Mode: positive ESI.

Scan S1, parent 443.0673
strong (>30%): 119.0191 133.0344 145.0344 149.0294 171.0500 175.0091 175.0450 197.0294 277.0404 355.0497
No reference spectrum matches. Formula: undetermined. Collision energy 27.5.

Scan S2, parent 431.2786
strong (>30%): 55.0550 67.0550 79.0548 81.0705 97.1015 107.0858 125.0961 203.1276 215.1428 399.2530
Tentative composition C26H39O5+. Confidence 0.63. Collision energy 27.5.
Annotated peaks: 399.2530: C25H35O4+ loss of CH4O; 215.1428: C15H19O+; 203.1276: C10H19O4+; 125.0961: C8H13O+; 107.0858: C8H11+; 97.1015: C7H13+; 81.0705: C6H9+; 79.0548: C6H7+; 67.0550: C5H7+; 55.0550: C4H7+

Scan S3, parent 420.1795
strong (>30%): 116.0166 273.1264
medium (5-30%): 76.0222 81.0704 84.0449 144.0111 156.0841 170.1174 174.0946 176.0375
Ion C17H30N3O7S+, likely [M+H]+ of C17H29N3O7S; structure open. Confidence 0.75. Collision energy 27.5.
Annotated peaks: 273.1264: C12H21N2O3S+ loss of C5H9NO4; 176.0375: C6H10NO3S+; 174.0946: C8H16NOS+; 170.1174: C9H16NO2+; 156.0841: C8H14NS+; 144.0111: C5H6NO2S+; 116.0166: C4H6NOS+; 84.0449: C4H6NO+; 81.0704: C6H9+; 76.0222: C2H6NS+

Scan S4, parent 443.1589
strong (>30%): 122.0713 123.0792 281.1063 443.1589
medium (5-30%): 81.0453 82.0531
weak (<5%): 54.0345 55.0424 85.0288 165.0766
Tentative composition C18H27N4O7S+. Confidence 0.67. Collision energy 27.5.
Annotated peaks: 443.1589: C18H27N4O7S+ precursor; 123.0792: C6H9N3+•; 122.0713: C6H8N3+; 81.0453: C4H5N2+; 54.0345: C3H4N+
Candidates for C18H26N4O7S [M+H]+, with the chance of each: Cc1ncc(Cn2c(C)c(CCOC3OC(CO)C(O)C(O)C3O)sc2=O)c(N)n1 (in silico): 0.17; not listed: 0.83

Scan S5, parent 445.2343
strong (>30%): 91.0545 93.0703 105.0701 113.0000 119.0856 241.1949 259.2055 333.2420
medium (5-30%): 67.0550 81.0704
Ion C22H38O7P+, likely [M+H]+ of C22H37O7P; structure open. Confidence 0.84. Collision energy 27.5.
Annotated peaks: 333.2420: C21H33O3+ loss of CH5O4P; 259.2055: C18H27O+ loss of C4H11O6P; 241.1949: C18H25+; 119.0856: C9H11+; 113.0000: CH6O4P+; 105.0701: C8H9+; 93.0703: C7H9+; 91.0545: C7H7+; 81.0704: C6H9+; 67.0550: C5H7+
Candidates for C22H37O7P [M+H]+, with the chance of each: CCC=CCC=CCC=CCC=CCCCCC(=O)OCC(O)COP(=O)(O)OC (in silico): 0.08; CCC=CCC=CCC=CCC=CCCCCC(=O)OC(CO)COP(=O)(O)OC (in silico): 0.03; not listed: 0.89

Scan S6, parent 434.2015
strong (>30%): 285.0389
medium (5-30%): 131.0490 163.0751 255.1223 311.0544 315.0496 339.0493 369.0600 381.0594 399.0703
Tentative composition C19H32NO10+. Much of the strong signal is not assigned to this ion. Collision energy 27.5.

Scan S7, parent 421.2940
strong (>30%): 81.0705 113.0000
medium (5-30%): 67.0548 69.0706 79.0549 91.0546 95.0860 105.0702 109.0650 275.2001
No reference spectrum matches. Formula: undetermined. Small ions: 109.0650 C7H9O+, 105.0702 C8H9+, 95.0860 C7H11+, 91.0546 C7H7+, 81.0705 C6H9+, 67.0548 C5H7+. Collision energy 27.5.

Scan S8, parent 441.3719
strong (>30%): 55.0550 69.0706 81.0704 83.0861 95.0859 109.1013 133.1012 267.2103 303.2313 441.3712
Ion C30H49O2+, likely [M+H]+ of C30H48O2; structure open. Confidence 0.76. Collision energy 27.5.
Annotated peaks: 441.3712: C30H49O2+ precursor; 303.2313: C20H31O2+ loss of C10H18; 267.2103: C20H27+ loss of C10H22O2; 133.1012: C10H13+; 109.1013: C8H13+; 95.0859: C7H11+; 83.0861: C6H11+; 81.0704: C6H9+; 69.0706: C5H9+; 55.0550: C4H7+

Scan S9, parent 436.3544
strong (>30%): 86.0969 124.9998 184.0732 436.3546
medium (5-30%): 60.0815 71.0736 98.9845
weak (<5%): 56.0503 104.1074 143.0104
[M+H]+ of C23H50NO4P; a weak lead is 2-[hydroxy(octadecoxy)phosphoryl]oxyethyl-trimethylazanium, CCCCCCCCCCCCCCCCCCOP(=O)([O-])OCC[N+](C)(C)C or something close to it. Confidence 0.69. Collision energy 27.5.
Annotated peaks: 436.3546: C23H51NO4P+ precursor; 184.0732: C5H15NO4P+; 124.9998: C2H6O4P+; 98.9845: H4O4P+; 86.0969: C5H12N+; 60.0815: C3H10N+
Candidates, with the chance of each: 2-[hydroxy(octadecoxy)phosphoryl]oxyethyl-trimethylazanium, CCCCCCCCCCCCCCCCCCOP(=O)([O-])OCC[N+](C)(C)C as [M+H]+: 0.69; CCCCCCCCCCCCCCCCC(C)OP(=O)(O)OCC[N+](C)(C)C as [M+H]+: 0.03; not listed: 0.28

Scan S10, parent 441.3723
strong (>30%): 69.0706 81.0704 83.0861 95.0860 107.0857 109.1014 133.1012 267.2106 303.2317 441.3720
Ion C30H49O2+, likely [M+H]+ of C30H48O2; structure open. Confidence 0.76. Collision energy 27.5.
Annotated peaks: 441.3720: C30H49O2+ precursor; 303.2317: C20H31O2+ loss of C10H18; 267.2106: C20H27+ loss of C10H22O2; 133.1012: C10H13+; 109.1014: C8H13+; 107.0857: C8H11+; 95.0860: C7H11+; 83.0861: C6H11+; 81.0704: C6H9+; 69.0706: C5H9+

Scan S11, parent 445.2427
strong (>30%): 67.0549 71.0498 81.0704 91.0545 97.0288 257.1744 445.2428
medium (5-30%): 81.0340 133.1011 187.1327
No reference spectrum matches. Formula: undetermined. Small ions: 133.1011 C10H13+, 97.0288 C5H5O2+, 91.0545 C7H7+, 81.0704 C6H9+, 81.0340 C5H5O+. Commonly read as 91.0545 (benzyl or tropylium), though other structures fit. Collision energy 27.5.

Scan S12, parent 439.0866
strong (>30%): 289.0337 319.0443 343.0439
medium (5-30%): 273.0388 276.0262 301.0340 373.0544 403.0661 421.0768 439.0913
Ion C19H19O12+, likely [M+H]+ of C19H18O12; structure open. Likely class: Benzopyrans. Confidence 0.99. Collision energy 27.5.
Annotated peaks: 439.0913: C19H19O12+ precursor; 421.0768: C19H17O11+ loss of H2O; 403.0661: C19H15O10+ loss of 2 H2O; 319.0443: C15H11O8+ loss of C4H8O4; 301.0340: C15H9O7+ loss of C4H10O5; 276.0262: C13H8O7+•; 273.0388: C14H9O6+ loss of C5H10O6

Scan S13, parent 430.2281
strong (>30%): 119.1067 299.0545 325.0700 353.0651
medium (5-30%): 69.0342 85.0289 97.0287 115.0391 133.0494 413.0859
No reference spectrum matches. Formula: undetermined. Small ions: 119.1067 C6H15O2+, 115.0391 C5H7O3+, 97.0287 C5H5O2+, 85.0289 C4H5O2+. Collision energy 27.5.

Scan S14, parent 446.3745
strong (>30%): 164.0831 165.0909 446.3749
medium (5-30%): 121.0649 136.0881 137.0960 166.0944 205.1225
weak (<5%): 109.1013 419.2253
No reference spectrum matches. Formula: undetermined. Small ions: 137.0960 C9H13O+, 121.0649 C8H9O+. Collision energy 27.5.

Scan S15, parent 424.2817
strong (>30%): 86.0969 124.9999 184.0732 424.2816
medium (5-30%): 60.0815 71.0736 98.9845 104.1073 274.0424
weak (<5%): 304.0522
A weak lead: LPC O-12:1, C20H42NO6P, [M+H]+. Confidence 0.55. Collision energy 27.5.
Annotated peaks: 424.2816: C20H43NO6P+ precursor; 184.0732: C5H15NO4P+; 124.9999: C2H6O4P+; 104.1073: C5H14NO+; 98.9845: H4O4P+; 86.0969: C5H12N+; 60.0815: C3H10N+

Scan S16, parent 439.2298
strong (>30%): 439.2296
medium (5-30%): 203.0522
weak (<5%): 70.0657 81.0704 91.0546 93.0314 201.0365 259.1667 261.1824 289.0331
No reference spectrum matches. Formula: undetermined. Neutral losses: C6H12O6 to 259.1667. Small ions: 91.0546 C7H7+, 81.0704 C6H9+, 70.0657 C4H8N+. Commonly read as 70.0657 (proline immonium), though other structures fit. Collision energy 27.5.

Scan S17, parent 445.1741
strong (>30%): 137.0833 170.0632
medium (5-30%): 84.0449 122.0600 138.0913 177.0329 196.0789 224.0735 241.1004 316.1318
Ion C18H29N4O7S+, likely [M+H]+ of C18H28N4O7S; structure open. Confidence 0.77. Collision energy 27.5.
Annotated peaks: 241.1004: C11H17N2O2S+; 224.0735: C11H14NO2S+; 196.0789: C10H14NOS+; 170.0632: C8H12NOS+; 138.0913: C8H12NO+; 122.0600: C7H8NO+; 84.0449: C4H6NO+
Candidates for C18H28N4O7S [M+H]+, with the chance of each: NC(CCC(=O)NC(CSC1CCN2CC=C(CO)C12)C(=O)NCC(=O)O)C(=O)O: 0.20; not listed: 0.80

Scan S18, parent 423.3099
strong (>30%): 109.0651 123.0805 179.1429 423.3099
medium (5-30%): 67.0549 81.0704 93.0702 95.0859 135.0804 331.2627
Ion C25H43O5+, likely [M+H]+ of C25H42O5; structure open. Confidence 0.82. Collision energy 27.5.
Annotated peaks: 423.3099: C25H43O5+ precursor; 331.2627: C22H35O2+ loss of C3H8O3; 179.1429: C12H19O+; 135.0804: C9H11O+; 123.0805: C8H11O+; 109.0651: C7H9O+; 95.0859: C7H11+; 93.0702: C7H9+; 81.0704: C6H9+; 67.0549: C5H7+
Candidates for C25H42O5 [M+H]+, with the chance of each: CCCCCc1oc(C=CCCCCCCCCC(=O)OCC(O)CO)c(C)c1C (in silico): 0.16; not listed: 0.84

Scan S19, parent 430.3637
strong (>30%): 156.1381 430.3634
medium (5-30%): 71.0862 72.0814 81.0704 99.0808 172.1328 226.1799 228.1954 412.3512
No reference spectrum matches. Formula candidates: C23H48N3O4+ 0.85. Top candidate: [M+H]+ of C23H47N3O4. If C23H48N3O4+: main product ions: 228.1954 C13H26NO2+, 226.1799 C13H24NO2+, 172.1328 C9H18NO2+, 156.1381 C9H18NO+, 99.0808 C6H11O+, 81.0704 C6H9+, 72.0814 C4H10N+, 71.0862 C5H11+. Collision energy 27.5.

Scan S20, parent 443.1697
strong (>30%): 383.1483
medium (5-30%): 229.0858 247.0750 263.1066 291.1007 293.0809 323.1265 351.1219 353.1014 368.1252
Ion C24H27O8+, likely [M+H]+ of C24H26O8; structure open. Confidence 0.71. Collision energy 27.5.
Annotated peaks: 383.1483: C22H23O6+ loss of C2H4O2; 368.1252: C21H20O6+•; 353.1014: C20H17O6+ loss of C4H10O2; 293.0809: C18H13O4+ loss of C6H14O4; 263.1066: C18H15O2+ loss of C6H12O6; 247.0750: C17H11O2+ loss of C7H16O6; 229.0858: C14H13O3+

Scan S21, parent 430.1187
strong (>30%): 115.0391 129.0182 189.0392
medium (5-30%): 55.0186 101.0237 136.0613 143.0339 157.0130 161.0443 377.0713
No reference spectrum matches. Formula: undetermined. Small ions: 143.0339 C6H7O4+, 129.0182 C5H5O4+, 115.0391 C5H7O3+, 101.0237 C4H5O3+. Collision energy 27.5.

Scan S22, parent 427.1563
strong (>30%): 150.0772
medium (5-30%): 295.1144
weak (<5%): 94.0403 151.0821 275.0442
Tentatively CC(O)C(NC(=O)N(C)c1ncnc2c1ncn2C1OC(CO)C(O)C1O)C(=O)O (C16H22N6O8, [M+H]+). Confidence 0.51. Collision energy 27.5.
Candidates for C16H22N6O8 [M+H]+, with the chance of each: CC(O)C(NC(=O)N(C)c1ncnc2c1ncn2C1OC(CO)C(O)C1O)C(=O)O: 0.51; CN(C(=O)NC1OCC(O)C1O)c1ncnc2c1ncn2C1OC(CO)C(O)C1O: 0.03; not listed: 0.46

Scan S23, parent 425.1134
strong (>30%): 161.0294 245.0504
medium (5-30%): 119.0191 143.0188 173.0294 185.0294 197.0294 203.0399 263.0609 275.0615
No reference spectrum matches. Formula candidates: C20H22N2NaO5S+ 0.14. Neutral losses: C6H10O5 to 263.0609, C6H12O6 to 245.0504. Collision energy 27.5.

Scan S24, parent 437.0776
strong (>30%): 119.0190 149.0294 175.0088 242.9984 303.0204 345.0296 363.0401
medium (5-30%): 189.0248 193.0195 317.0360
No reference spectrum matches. Formula candidates: C20H16F3N2O4S+ 0.65. Top candidate: [M+H]+ of C20H15F3N2O4S. If C20H16F3N2O4S+: assigned ions: 363.0401 C20H9F2N2OS+, 317.0360 C16H8F3N2S+, 303.0204 C15H6F3N2S+. Collision energy 27.5.

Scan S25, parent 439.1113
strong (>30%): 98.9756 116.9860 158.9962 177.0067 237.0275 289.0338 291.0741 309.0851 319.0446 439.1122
Probably not a sample metabolite as such: calcium adduct ion, CaC15H27O12+. Confidence 0.79. Collision energy 27.5.

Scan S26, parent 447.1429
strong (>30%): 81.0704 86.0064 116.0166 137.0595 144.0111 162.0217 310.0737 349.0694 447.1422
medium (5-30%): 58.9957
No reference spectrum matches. Formula candidates: C18H27N2O9S+ 0.43. Small ions: 81.0704 C6H9+. Collision energy 27.5.

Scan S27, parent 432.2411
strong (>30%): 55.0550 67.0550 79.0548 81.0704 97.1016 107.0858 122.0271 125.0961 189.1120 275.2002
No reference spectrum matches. Formula candidates: C21H38NO6S+ 0.75. Top candidate: [M+H]+ of C21H37NO6S. If C21H38NO6S+: main product ions: 275.2002 C18H27O2+, 189.1120 C9H17O4+, 125.0961 C8H13O+, 122.0271 C3H8NO2S+, 107.0858 C8H11+, 97.1016 C7H13+, 81.0704 C6H9+, 79.0548 C6H7+, 67.0550 C5H7+, 55.0550 C4H7+. Collision energy 27.5.

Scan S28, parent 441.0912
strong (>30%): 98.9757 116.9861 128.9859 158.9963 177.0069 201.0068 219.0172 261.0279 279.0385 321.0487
Likely metal adduct ion. Confidence 0.61. Collision energy 27.5.

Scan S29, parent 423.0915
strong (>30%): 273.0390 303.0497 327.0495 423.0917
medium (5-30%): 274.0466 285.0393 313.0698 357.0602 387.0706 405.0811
Tentatively Mangiferin, O=c1c2cc(O)c(O)cc2oc2cc(O)c(C3OC(CO)C(O)C(O)C3O)c(O)c12 (C19H18O11, [M+H]+). Confidence 0.54. Collision energy 27.5.
Annotated peaks: 423.0917: C19H19O11+ precursor; 405.0811: C19H17O10+ loss of H2O; 387.0706: C19H15O9+ loss of 2 H2O; 357.0602: C18H13O8+ loss of CH6O3; 327.0495: C17H11O7+ loss of C2H8O4; 303.0497: C15H11O7+ loss of C4H8O4; 285.0393: C15H9O6+ loss of C4H10O5; 274.0466: C14H10O6+•; 273.0390: C14H9O6+ loss of C5H10O5
Candidates for C19H18O11 [M+H]+, with the chance of each: Mangiferin, O=c1c2cc(O)c(O)cc2oc2cc(O)c(C3OC(CO)C(O)C(O)C3O)c(O)c12: 0.54; Isomangiferin, O=c1c2cc(O)c(O)cc2oc2c(C3OC(CO)C(O)C(O)C3O)c(O)cc(O)c12: 0.03; not listed: 0.43

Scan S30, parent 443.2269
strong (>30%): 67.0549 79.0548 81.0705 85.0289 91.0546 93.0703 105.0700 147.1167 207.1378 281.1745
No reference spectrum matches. Formula: undetermined. Neutral losses: C6H10O5 to 281.1745. Small ions: 147.1167 C11H15+, 105.0700 C8H9+, 93.0703 C7H9+, 91.0546 C7H7+, 85.0289 C4H5O2+, 81.0705 C6H9+, 79.0548 C6H7+. Commonly read as 91.0546 (benzyl or tropylium), though other structures fit. Collision energy 27.5.

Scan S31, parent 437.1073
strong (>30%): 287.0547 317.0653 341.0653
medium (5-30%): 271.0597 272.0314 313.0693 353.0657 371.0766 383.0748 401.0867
[M+H]+ of C20H20O11; a weak lead is Homomangiferin, COc1cc2oc3cc(O)c(O)cc3c(=O)c2c(O)c1C1OC(CO)C(O)C(O)C1O or something close to it. Confidence 0.51. Collision energy 27.5.
Annotated peaks: 401.0867: C20H17O9+ loss of 2 H2O; 371.0766: C19H15O8+ loss of CH6O3; 353.0657: C19H13O7+ loss of CH8O4; 341.0653: C18H13O7+ loss of C2H8O4; 317.0653: C16H13O7+ loss of C4H8O4; 287.0547: C15H11O6+ loss of C5H10O5; 272.0314: C14H8O6+•; 271.0597: C15H11O5+ loss of C5H10O6
Candidates for C20H20O11 [M+H]+, with the chance of each: Irisxanthone, COc1c(O)ccc2c(=O)c3c(O)c(C4OC(CO)C(O)C(O)C4O)c(O)cc3oc12: 0.20; 7-O-Methylmangiferin, COc1cc2c(=O)c3c(O)c(C4OC(CO)C(O)C(O)C4O)c(O)cc3oc2cc1O: 0.09; Homomangiferin, COc1cc2oc3cc(O)c(O)cc3c(=O)c2c(O)c1C1OC(CO)C(O)C(O)C1O: 0.04; not listed: 0.67

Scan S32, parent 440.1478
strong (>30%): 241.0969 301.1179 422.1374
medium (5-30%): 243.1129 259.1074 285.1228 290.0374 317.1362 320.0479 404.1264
Ion C19H26N3O7S+, likely [M+H]+ of C19H25N3O7S; structure open. Confidence 0.79. Collision energy 27.5.
Annotated peaks: 422.1374: C19H24N3O6S+ loss of H2O; 301.1179: C16H17N2O4+ loss of C3H9NO3S; 285.1228: C16H17N2O3+ loss of C3H9NO4S; 259.1074: C14H15N2O3+ loss of C5H11NO4S; 243.1129: C14H15N2O2+ loss of C5H11NO5S; 241.0969: C14H13N2O2+ loss of C5H13NO5S

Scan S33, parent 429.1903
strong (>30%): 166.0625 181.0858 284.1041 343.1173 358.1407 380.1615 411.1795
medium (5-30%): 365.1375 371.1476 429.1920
[M+H-H2O]+ of C24H30O8, probably epiyangambin, COc1cc(C2OCC3C(c4cc(OC)c(OC)c(OC)c4)OCC23)cc(OC)c1OC. Confidence 0.78. Collision energy 27.5.
Annotated peaks: 429.1920: C24H29O7+ precursor; 411.1795: C24H27O6+ loss of H2O; 380.1615: C23H24O5+•; 358.1407: C20H22O6+•; 343.1173: C19H19O6+ loss of C5H10O; 284.1041: C17H16O4+•; 181.0858: C10H13O3+; 166.0625: C9H10O3+•
Candidates for C24H30O8 [M+H-H2O]+, with the chance of each: epiyangambin, COc1cc(C2OCC3C(c4cc(OC)c(OC)c(OC)c4)OCC23)cc(OC)c1OC: 0.78; not listed: 0.22

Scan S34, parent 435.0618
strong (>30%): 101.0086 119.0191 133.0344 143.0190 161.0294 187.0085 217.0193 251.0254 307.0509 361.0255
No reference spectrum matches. Formula: undetermined. Collision energy 27.5.

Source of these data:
Organism listed for the study: Bombax ceiba
Instrument: Q Exactive
Data set: Reference metabolome of Bombax ceiba, several tissues, redundant spectra removed
